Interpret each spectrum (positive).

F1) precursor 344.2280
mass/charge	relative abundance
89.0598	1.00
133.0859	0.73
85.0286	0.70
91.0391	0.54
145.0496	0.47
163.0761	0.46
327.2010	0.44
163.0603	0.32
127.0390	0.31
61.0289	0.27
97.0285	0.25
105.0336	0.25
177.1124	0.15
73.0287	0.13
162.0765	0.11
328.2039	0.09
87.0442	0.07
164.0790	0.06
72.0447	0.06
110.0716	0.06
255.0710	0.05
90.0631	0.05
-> Tentatively heptaethylene glycol, OCCOCCOCCOCCOCCOCCOCCO (C14H30O8, [M+NH4]+). This scan alone may not settle the call. Retention 14 s.
Ranked candidates for C14H30O8 [M+NH4]+: heptaethylene glycol, OCCOCCOCCOCCOCCOCCOCCO, p=53%; not listed, p=47%
Assigned peaks: 61.0289: C2H5O2+; 73.0287: C3H5O2+; 85.0286: C4H5O2+; 87.0442: C4H7O2+; 89.0598: C4H9O2+; 91.0391: C3H7O3+; 97.0285: C5H5O2+; 105.0336: C7H5O+; 127.0390: C6H7O3+; 133.0859: C6H13O3+; 145.0496: C6H9O4+; 162.0765: C6H12NO4+; 163.0603: C6H11O5+; 163.0761: C10H11O2+; 177.1124: C8H17O4+; 327.2010: C14H31O8+ (loss of NH3)

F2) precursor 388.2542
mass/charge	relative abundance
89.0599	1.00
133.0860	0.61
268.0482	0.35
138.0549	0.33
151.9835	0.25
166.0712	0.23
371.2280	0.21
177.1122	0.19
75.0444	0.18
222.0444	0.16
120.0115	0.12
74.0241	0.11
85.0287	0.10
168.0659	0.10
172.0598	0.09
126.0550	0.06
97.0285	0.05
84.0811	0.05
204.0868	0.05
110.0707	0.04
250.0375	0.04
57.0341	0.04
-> Ion formula probably C16H38NO9+. Retention 14 s.
Assigned peaks: 75.0444: C3H7O2+; 85.0287: C4H5O2+; 89.0599: C4H9O2+; 97.0285: C5H5O2+; 133.0860: C6H13O3+; 166.0712: C5H12NO5+; 168.0659: C8H10NO3+; 172.0598: C7H10NO4+; 177.1122: C8H17O4+; 204.0868: C8H14NO5+; 371.2280: C16H35O9+ (loss of NH3)

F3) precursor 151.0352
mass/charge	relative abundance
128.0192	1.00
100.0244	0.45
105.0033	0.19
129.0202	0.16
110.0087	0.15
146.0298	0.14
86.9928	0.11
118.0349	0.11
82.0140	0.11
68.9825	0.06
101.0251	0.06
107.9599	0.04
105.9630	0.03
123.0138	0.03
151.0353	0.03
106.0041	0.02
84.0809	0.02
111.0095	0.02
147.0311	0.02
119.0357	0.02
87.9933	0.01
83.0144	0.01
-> Probably not a sample metabolite as such: magnesium adduct ion, MgC5H7N2O2+. Retention 14 s.

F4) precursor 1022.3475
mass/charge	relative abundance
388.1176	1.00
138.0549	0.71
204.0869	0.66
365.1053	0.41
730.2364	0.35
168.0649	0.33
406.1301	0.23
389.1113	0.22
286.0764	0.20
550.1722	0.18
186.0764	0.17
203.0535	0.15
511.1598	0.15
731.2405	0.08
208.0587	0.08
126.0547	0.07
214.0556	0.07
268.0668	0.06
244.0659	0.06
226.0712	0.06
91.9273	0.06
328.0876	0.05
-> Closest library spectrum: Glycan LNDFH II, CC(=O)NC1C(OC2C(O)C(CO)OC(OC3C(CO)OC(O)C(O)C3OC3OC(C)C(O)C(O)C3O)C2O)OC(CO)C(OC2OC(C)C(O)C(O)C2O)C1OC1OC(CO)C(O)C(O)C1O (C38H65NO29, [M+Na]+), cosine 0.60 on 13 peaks; too weak to name it. Retention 15 s.

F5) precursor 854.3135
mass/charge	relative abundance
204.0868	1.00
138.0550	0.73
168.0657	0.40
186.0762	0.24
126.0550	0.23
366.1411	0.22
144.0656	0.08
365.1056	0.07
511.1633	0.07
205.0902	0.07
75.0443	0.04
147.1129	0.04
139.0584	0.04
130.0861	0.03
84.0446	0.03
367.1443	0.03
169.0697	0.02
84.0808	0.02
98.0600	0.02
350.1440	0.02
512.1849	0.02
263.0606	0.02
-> Likely formula C32H55NO25 ([M+H]+, ion C32H56NO25+). Retention 16 s.
Ranked candidates for C32H55NO25 [M+H]+: CC(=O)NC1C(OC2C(O)C(CO)OC(OC3C(CO)OC(O)C(O)C3O)C2O)OC(CO)C(OC2OC(C)C(O)C(O)C2O)C1OC1OC(CO)C(O)C(O)C1O, p=5%; Glycan LNFP III, CC(=O)NC1C(OC2C(O)C(CO)OC(OC3C(CO)OC(O)C(O)C3O)C2O)OC(CO)C(OC2OC(CO)C(O)C(O)C2O)C1OC1OC(C)C(O)C(O)C1O, p=5%; CC(=O)NC1C(OC2C(CO)OC(OC3C(CO)OC(O)C(O)C3O)C(O)C2O)OC(CO)C(OC2OC(CO)C(O)C(O)C2O)C1OC1OC(C)C(O)C(O)C1O, p=4%; Lacto-N-fucopentaose-2, CC(=O)NC1C(OC2C(O)C(CO)OC(OC(C(O)CO)C(O)C(O)C=O)C2O)OC(CO)C(OC2OC(C)C(O)C(O)C2O)C1OC1OC(CO)C(O)C(O)C1O, p=4%; not listed, p=82%
Assigned peaks: 75.0443: C3H7O2+; 126.0550: C6H8NO2+; 138.0550: C7H8NO2+; 144.0656: C6H10NO3+; 168.0657: C8H10NO3+; 186.0762: C8H12NO4+; 204.0868: C8H14NO5+; 366.1411: C14H24NO10+; 511.1633: C20H31O15+

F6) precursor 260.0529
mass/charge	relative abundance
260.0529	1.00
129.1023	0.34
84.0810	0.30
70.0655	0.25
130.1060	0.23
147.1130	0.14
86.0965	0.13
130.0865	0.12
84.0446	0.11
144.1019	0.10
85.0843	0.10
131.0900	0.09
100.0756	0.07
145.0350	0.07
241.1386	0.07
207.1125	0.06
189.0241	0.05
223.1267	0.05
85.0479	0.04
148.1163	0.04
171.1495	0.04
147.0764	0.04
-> Ion formula probably C6H15NO8P+. This scan alone may not settle the call. Retention 17 s.

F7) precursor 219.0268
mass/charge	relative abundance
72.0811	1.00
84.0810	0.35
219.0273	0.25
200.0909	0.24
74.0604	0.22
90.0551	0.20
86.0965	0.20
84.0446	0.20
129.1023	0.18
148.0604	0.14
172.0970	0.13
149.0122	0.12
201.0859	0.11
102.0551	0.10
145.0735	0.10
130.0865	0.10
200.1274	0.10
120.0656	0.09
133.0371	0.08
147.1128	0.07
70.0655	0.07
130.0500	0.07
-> Fragments with one fitting formula: 130.0500 C5H8NO3+, 102.0551 C4H8NO2+, 90.0551 C3H8NO2+, 84.0446 C4H6NO+, 74.0604 C3H8NO+, 70.0655 C4H8N+. Possible markers: 84.0446 (glutamate or glutamine fragment). Retention 18 s.

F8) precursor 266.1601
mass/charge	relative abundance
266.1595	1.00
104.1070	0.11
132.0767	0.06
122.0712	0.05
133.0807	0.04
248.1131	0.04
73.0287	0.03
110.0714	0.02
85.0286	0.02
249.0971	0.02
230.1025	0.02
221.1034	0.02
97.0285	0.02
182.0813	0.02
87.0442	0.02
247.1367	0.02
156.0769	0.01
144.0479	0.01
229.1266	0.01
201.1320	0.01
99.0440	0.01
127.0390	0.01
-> Ion formula probably C11H24NO6+. This scan alone may not settle the call. Retention 18 s.

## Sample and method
Organism: Homo sapiens
Instrument: Q Exactive
This injection: method: C18 reverse phase, positive ESI, Q Exactive; material: feces; extract: ethanol-water (9:1); time: day 8
Repository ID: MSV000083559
